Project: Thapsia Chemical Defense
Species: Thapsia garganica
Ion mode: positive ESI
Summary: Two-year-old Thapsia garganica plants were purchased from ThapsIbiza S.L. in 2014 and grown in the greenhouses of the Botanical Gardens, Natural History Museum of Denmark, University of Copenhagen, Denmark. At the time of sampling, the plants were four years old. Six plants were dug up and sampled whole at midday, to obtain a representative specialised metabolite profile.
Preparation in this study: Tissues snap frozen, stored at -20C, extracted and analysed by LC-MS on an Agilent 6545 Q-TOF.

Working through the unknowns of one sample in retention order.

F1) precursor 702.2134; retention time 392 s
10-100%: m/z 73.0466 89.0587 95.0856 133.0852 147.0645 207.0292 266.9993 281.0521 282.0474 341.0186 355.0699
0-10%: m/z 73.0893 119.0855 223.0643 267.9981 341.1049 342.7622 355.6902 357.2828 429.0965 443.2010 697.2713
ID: Fragments with one fitting formula: 119.0855 C9H11+, 95.0856 C7H11+, 89.0587 C4H9O2+. Formula: undetermined. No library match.

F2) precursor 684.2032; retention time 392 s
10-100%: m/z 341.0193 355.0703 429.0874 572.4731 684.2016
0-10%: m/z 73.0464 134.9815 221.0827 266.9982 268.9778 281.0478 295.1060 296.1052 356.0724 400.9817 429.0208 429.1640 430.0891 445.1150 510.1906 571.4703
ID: Likely siloxane background ion. This scan alone may not settle the call.

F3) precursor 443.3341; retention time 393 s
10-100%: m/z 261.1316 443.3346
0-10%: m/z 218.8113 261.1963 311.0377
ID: Tentative composition C23H48NaO6+. Likely class: Organooxygen compounds.
Peak assignments: 261.1316 C10H22NaO6+ | 443.3346 C23H48NaO6+ (precursor)
Candidates for C23H48O6 [M+Na]+, with the chance of each: 2-[2-[2-[2-(2-tridecoxyethoxy)ethoxy]ethoxy]ethoxy]ethanol, CCCCCCCCCCCCCOCCOCCOCCOCCOCCO: 0.36 | CC(C)CCCCCCCCCCOCCOCCOCCOCCOCCO: 0.03 | none of these: 0.61

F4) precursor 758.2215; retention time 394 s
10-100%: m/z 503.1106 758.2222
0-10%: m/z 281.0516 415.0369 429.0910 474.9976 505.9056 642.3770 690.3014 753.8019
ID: Likely siloxane background ion. This scan alone may not settle the call.

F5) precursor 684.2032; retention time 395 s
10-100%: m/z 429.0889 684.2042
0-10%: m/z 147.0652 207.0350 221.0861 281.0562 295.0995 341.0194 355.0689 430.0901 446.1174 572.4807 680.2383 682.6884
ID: Likely siloxane background ion.

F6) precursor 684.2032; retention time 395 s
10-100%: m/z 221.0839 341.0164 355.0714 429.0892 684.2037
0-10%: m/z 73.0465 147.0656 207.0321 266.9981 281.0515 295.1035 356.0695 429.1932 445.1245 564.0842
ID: Likely siloxane background ion.

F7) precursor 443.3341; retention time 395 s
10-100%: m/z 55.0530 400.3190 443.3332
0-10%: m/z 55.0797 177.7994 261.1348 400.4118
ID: Tentative composition C23H48NaO6+. This scan alone may not settle the call.

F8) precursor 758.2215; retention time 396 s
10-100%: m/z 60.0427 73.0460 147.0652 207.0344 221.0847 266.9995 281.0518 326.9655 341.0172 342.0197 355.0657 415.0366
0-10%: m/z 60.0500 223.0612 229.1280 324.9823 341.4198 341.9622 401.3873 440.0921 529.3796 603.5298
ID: Likely siloxane background ion.

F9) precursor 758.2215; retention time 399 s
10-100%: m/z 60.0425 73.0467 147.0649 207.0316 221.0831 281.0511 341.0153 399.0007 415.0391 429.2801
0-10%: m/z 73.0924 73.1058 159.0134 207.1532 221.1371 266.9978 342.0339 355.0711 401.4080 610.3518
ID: Likely siloxane background ion.

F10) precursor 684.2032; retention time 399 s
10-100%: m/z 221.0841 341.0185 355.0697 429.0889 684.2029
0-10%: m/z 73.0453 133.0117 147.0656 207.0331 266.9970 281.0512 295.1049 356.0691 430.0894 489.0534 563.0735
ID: Likely siloxane background ion.

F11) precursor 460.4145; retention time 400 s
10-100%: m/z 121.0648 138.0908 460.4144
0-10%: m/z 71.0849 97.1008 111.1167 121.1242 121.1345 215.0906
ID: Likely N-Docosanoyltyramine, CCCCCCCCCCCCCCCCCCCCCC(=O)NCCc1ccc(O)cc1 or a close isomer (C30H53NO2, [M+H]+). Likely class: Phenols.
Peak assignments: 71.0849 C5H11+ | 97.1008 C7H13+ | 111.1167 C8H15+ | 121.0648 C8H9O+ | 138.0908 C8H12NO+ | 460.4144 C30H54NO2+ (precursor)
Candidates for C30H53NO2 [M+H]+, with the chance of each: N-Docosanoyltyramine, CCCCCCCCCCCCCCCCCCCCCC(=O)NCCc1ccc(O)cc1: 0.45 | none of these: 0.55

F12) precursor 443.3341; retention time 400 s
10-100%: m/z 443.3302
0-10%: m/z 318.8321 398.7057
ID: Tentative composition C23H48NaO6+. This scan alone may not settle the call.

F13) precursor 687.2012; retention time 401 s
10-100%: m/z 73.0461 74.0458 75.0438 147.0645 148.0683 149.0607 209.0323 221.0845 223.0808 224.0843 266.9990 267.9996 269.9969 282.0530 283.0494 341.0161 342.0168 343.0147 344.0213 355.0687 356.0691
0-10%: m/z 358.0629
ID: Fragments with one fitting formula: 75.0438 C3H7O2+. Formula: undetermined. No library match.

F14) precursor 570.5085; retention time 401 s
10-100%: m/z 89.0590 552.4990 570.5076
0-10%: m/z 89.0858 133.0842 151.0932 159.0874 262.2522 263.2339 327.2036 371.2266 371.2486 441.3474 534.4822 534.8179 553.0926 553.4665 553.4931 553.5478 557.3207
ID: Likely formula C34H67NO5 ([M+H]+, ion C34H68NO5+). Likely class: Sphingolipids.
Peak assignments: 262.2522 C18H32N+ | 552.4990 C34H66NO4+ (H2O lost) | 570.5076 C34H68NO5+ (precursor)

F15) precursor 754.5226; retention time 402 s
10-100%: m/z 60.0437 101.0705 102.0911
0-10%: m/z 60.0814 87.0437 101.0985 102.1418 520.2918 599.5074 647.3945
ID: Fragments with one fitting formula: 101.0705 C4H9N2O+, 87.0437 C4H7O2+, 60.0437 C2H6NO+. Formula: undetermined. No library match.

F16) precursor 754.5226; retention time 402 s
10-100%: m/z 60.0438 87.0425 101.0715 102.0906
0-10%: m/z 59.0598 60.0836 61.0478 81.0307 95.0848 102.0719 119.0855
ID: Fragments with one fitting formula: 101.0715 C4H9N2O+, 60.0438 C2H6NO+, 59.0598 C2H7N2+. Formula: undetermined. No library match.

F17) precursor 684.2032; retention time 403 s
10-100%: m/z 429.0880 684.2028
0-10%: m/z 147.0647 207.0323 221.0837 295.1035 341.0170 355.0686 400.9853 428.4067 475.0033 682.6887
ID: Likely siloxane background ion. This scan alone may not settle the call.

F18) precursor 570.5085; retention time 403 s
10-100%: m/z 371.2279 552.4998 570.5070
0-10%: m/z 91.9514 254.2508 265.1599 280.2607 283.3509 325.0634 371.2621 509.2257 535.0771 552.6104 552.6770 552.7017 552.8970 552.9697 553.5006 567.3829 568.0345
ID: Likely the lipid Cer 34:1;O4 (C34H67NO5, [M+H]+).
Peak assignments: 280.2607 C18H34NO+ | 552.4998 C34H66NO4+ (H2O lost) | 570.5070 C34H68NO5+ (precursor)

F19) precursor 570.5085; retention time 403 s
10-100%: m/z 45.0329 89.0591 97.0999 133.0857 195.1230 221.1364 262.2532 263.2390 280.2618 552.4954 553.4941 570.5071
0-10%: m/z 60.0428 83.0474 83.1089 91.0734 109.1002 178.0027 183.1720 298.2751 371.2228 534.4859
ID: Tentatively the lipid Cer 34:1;O4 (C34H67NO5, [M+H]+).
Peak assignments: 45.0329 C2H5O+ | 97.0999 C7H13+ | 109.1002 C8H13+ | 195.1230 C8H19O5+ | 262.2532 C18H32N+ | 280.2618 C18H34NO+ | 298.2751 C18H36NO2+ | 534.4859 C34H64NO3+ (2 H2O lost) | 552.4954 C34H66NO4+ (H2O lost) | 570.5071 C34H68NO5+ (precursor)

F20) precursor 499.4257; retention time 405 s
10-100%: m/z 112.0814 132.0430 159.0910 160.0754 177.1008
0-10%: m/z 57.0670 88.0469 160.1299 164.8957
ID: Likely N-behenoyl-5-hydroxytryptamide, CCCCCCCCCCCCCCCCCCCCCC(=O)NCCc1c[nH]c2ccc(O)cc12 or a close isomer (C32H54N2O2, [M+H]+). Likely class: Indoles and derivatives.
Peak assignments: 132.0430 C8H6NO+ | 159.0910 C10H11N2+ | 160.0754 C10H10NO+ | 177.1008 C10H13N2O+
Candidates for C32H54N2O2 [M+H]+, with the chance of each: N-behenoyl-5-hydroxytryptamide, CCCCCCCCCCCCCCCCCCCCCC(=O)NCCc1c[nH]c2ccc(O)cc12: 0.72 | none of these: 0.28

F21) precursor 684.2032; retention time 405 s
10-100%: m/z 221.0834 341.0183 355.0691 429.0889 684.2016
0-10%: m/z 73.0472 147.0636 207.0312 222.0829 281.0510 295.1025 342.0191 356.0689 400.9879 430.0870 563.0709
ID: Likely siloxane background ion.

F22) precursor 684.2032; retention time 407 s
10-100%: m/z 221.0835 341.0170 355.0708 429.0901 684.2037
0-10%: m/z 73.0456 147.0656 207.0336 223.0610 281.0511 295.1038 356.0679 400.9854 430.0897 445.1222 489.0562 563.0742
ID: Likely siloxane background ion.
